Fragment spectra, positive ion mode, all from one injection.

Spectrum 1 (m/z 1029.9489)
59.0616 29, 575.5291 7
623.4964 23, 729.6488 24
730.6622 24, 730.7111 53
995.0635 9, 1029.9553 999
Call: Tentative composition C65H125N2O6+. Another ion of the same compound would help confirm this. RT = 699 s

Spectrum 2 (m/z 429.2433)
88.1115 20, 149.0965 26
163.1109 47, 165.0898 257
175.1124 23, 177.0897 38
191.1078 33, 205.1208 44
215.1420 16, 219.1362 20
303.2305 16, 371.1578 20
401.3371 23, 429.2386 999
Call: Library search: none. No formula scored well. Small ions: 149.0965 C10H13O+, 88.1115 C5H14N+. RT = 738 s

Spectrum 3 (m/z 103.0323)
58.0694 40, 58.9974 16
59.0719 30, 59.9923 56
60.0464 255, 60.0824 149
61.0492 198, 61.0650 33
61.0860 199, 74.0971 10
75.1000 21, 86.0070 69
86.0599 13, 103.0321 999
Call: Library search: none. No formula scored well. RT = 708 s

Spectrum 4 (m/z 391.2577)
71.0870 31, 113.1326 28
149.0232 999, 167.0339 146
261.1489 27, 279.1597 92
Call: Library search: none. Candidate ion formulas, none certain: C22H35N2O4+ (87% of fragment height). RT = 728 s

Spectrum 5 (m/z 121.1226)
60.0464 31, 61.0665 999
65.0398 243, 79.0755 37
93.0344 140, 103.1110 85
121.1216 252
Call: Tentative composition C6H17O2+. RT = 674 s

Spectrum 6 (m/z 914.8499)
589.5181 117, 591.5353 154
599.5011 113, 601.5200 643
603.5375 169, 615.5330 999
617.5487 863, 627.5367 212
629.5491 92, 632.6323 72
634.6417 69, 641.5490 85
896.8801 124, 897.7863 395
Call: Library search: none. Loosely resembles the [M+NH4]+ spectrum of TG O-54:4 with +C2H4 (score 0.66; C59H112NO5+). No formula scored well. RT = 635 s

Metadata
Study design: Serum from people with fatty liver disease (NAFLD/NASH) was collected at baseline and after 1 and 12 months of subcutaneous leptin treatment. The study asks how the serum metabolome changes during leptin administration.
Method: positive mode QTOF
Run type: pooled QC
Study: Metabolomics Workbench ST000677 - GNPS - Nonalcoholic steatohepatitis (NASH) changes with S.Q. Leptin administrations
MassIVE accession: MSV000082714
